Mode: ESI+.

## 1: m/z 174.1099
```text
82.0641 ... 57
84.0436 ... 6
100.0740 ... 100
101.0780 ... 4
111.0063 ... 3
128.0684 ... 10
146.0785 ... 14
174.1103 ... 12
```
Precursor loses C2H4 to 146.0785, C2H6O to 128.0684. By mass alone: 84.0436 C4H6NO+, 82.0641 C5H8N+. Retention time: 21 s.

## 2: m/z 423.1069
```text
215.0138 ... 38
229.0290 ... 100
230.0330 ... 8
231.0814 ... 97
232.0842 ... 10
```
Tentative formulas, best first: C18H24NaO8S+, score 0.09. Retention time: 24 s.

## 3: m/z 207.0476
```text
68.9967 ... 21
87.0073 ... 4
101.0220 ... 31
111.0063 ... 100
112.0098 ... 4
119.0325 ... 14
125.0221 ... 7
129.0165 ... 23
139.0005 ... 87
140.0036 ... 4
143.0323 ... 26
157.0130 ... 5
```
Precursor loses CH2O2 + H2O to 143.0323. By mass alone: 101.0220 C4H5O3+. Retention time: 27 s.

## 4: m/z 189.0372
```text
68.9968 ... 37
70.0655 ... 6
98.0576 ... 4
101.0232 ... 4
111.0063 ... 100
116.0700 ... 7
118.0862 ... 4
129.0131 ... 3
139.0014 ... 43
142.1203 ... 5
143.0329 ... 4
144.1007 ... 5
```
[M+Na]+ of C6H6N4O2; best candidate, uncertain: 1-Methylxanthine, Cn1c(=O)[nH]c2nc[nH]c2c1=O. Another ion of the same compound would help confirm this. Retention time: 27 s.
Peak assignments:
m/z 68.9968 C3HO2+
m/z 111.0063 C3HN3O2+•

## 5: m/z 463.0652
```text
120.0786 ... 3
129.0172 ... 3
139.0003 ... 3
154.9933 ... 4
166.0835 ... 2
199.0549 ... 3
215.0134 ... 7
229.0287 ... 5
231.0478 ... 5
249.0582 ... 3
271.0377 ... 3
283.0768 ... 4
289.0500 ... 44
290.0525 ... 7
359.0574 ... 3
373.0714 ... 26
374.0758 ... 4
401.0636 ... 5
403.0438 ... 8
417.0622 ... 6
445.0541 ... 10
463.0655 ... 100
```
Precursor loses H2O to 445.0541, C2H4O2 to 403.0438. Retention time: 29 s.

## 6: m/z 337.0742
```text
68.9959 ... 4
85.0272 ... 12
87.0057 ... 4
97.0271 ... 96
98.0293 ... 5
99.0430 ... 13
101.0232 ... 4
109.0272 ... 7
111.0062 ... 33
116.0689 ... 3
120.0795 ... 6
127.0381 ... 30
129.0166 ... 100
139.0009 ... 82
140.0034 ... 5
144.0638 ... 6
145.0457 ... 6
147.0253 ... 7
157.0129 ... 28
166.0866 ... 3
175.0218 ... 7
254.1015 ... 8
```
By mass alone: 120.0795 C8H10N+, 85.0272 C4H5O2+. Retention time: 33 s.

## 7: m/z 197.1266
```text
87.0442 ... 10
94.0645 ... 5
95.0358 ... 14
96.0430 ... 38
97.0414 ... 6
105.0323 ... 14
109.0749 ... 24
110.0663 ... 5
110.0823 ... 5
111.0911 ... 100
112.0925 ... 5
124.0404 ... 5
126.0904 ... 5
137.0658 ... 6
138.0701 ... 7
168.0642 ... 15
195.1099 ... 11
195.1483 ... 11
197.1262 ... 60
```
By mass alone: 111.0911 C6H11N2+, 109.0749 C6H9N2+, 94.0645 C6H8N+, 87.0442 C4H7O2+. Retention time: 36 s.

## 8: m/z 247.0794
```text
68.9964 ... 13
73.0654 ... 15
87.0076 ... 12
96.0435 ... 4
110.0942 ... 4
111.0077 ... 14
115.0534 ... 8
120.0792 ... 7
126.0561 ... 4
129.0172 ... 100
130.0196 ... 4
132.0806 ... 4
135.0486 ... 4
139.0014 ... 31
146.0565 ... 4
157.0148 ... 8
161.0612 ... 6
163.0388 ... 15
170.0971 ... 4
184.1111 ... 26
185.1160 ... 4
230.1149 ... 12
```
By mass alone: 115.0534 C9H7+, 111.0077 C5H3O3+, 87.0076 C3H3O3+. Tentative formulas, best first: C10H15O7+, score 0.15. Retention time: 41 s.

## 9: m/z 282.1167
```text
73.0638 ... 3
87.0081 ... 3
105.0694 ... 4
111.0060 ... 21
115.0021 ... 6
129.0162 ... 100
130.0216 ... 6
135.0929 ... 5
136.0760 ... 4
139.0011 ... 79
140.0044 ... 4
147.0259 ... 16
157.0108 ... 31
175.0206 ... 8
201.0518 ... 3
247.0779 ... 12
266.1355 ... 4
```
Precursor loses H2O + NH3 to 247.0779. Retention time: 43 s.

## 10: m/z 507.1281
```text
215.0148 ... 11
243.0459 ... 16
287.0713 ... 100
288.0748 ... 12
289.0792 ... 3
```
Unassigned. Retention time: 55 s.

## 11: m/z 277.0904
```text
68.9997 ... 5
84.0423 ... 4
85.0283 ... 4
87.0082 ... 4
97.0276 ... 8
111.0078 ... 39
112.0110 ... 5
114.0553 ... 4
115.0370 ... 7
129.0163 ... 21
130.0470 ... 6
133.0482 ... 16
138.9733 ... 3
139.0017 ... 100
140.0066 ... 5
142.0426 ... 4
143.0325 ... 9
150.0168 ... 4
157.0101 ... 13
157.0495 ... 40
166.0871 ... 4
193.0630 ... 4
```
Likely formula C11H16O8 ([M+H]+, ion C11H17O8+). Retention time: 60 s.
Peak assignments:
m/z 97.0276 C5H5O2+
m/z 111.0078 C5H3O3+
m/z 133.0482 C5H9O4+
m/z 143.0325 C6H7O4+
m/z 157.0495 C7H9O4+

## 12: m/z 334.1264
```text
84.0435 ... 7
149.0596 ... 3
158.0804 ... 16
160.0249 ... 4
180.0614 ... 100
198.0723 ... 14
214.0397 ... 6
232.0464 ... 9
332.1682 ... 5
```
By mass alone: 158.0804 C7H12NO3+, 84.0435 C4H6NO+. Retention time: 68 s.

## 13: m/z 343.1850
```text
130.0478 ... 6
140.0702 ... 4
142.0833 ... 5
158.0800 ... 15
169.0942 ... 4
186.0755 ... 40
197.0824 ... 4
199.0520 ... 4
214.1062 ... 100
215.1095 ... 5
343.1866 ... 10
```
Tentative formulas, best first: C16H27N2O6+, score 0.34. Retention time: 94 s.

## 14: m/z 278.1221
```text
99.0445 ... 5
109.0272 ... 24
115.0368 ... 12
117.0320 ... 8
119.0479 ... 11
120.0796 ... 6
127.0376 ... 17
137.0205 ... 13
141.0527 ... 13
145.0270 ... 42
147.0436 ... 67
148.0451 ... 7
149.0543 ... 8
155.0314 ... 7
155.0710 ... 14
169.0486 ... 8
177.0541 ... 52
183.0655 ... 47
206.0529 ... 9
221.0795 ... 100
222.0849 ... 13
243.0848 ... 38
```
Precursor loses H2O + NH3 to 243.0848. Retention time: 169 s.

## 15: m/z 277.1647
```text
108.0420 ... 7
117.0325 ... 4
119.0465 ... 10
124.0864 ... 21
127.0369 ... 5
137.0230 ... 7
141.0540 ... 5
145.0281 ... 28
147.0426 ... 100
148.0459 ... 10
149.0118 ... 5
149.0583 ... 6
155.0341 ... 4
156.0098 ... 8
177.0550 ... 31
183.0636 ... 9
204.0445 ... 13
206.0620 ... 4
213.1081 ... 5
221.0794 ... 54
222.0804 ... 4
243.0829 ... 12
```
[M+H]+ of C14H20N4O2; best candidate, uncertain: Coumaroyl agmatine, NC(N)=NCCCCNC(=O)C=Cc1ccc(O)cc1. Likely class: Cinnamic acids and derivatives. A better scan would help confirm this. Retention time: 172 s.
Peak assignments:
m/z 119.0465 C6H5N3+•
m/z 124.0864 C6H10N3+
m/z 145.0281 C9H5O2+
m/z 147.0426 C9H7O2+
m/z 149.0583 C9H9O2+
Ranked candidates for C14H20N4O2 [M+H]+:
Coumaroyl agmatine, NC(N)=NCCCCNC(=O)C=Cc1ccc(O)cc1 (62%)
other (38%)

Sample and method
Source given for the study: food metagenome
Instrument: maXis
Study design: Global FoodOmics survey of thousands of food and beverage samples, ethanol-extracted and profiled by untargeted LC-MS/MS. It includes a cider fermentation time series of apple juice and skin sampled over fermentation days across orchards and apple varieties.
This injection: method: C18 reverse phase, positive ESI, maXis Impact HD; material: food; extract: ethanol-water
Study: GFOP - Food - Plate1-26;28
MassIVE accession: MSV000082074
